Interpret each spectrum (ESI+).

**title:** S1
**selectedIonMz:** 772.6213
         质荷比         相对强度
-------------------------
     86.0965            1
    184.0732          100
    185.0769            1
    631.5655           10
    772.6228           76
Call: Probably PC O-36:2, C44H86NO7P, as [M+H]+. Observed at 8.2 min. Collision energy 21.
Fragment ions: 772.6228 C44H87NO7P+ (precursor); 631.5655 C41H75O4+; 184.0732 C5H15NO4P+

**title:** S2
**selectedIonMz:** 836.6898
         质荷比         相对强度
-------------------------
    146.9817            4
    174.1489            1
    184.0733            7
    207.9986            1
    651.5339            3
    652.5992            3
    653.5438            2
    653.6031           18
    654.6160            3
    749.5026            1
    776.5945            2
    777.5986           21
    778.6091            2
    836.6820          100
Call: No confident match or formula. Observed at 8.7 min. Collision energy 21.

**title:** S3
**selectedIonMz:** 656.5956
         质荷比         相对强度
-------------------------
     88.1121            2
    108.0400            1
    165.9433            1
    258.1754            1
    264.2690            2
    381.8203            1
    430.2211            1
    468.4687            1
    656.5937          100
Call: The ion is C41H79NNaO3+. This ion alone may not settle the call. Observed at 8.7 min. Collision energy 21.

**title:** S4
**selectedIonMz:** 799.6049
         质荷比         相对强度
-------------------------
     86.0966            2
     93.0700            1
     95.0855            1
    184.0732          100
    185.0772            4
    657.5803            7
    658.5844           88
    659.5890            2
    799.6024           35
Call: The ion is C45H85NO8P+. The selected precursor is its M+1 isotope peak. Observed at 8.3 min. Collision energy 21.

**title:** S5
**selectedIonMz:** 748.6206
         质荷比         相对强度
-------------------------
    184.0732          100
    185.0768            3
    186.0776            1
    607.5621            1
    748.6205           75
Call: Ion C42H87NO7P+, likely [M+H]+ of C42H86NO7P; structure open. Class: Glycerophospholipids. Observed at 8.3 min. Collision energy 21.
Fragment ions: 748.6205 C42H87NO7P+ (precursor); 184.0732 C5H15NO4P+

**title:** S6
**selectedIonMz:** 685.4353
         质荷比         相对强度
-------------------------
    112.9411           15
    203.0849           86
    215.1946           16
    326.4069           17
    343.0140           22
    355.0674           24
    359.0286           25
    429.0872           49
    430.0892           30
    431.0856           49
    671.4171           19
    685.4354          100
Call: The ion is C42H63NaO4P+. This ion alone may not settle the call. Observed at 8.2 min. Collision energy 21.

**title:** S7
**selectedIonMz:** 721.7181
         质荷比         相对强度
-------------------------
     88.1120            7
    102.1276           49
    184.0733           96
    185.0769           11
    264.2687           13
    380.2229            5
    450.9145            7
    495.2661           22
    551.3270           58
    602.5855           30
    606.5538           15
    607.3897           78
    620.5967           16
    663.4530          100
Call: Unassigned. Observed at 8.5 min. Collision energy 21.

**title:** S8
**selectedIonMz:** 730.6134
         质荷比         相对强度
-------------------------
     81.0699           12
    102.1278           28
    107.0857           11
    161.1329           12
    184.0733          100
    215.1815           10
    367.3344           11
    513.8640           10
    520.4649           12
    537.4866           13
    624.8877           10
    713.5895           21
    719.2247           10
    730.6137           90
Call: No annotation. Observed at 8.7 min. Collision energy 21.

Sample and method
Sample origin: Homo sapiens; human cytomegalovirus
Acquired on: Thermo Orbitrap Exploris 240
Preparation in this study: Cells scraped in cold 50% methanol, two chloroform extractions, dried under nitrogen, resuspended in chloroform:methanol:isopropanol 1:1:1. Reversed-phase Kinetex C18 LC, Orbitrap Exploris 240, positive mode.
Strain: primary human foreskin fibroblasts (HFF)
Dose: 100 ug/mL
Method: positive mode, reversed phase C18
Time: 72 hours post infection
Treatment: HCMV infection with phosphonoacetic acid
Material: cultured primary fibroblast cells
Project: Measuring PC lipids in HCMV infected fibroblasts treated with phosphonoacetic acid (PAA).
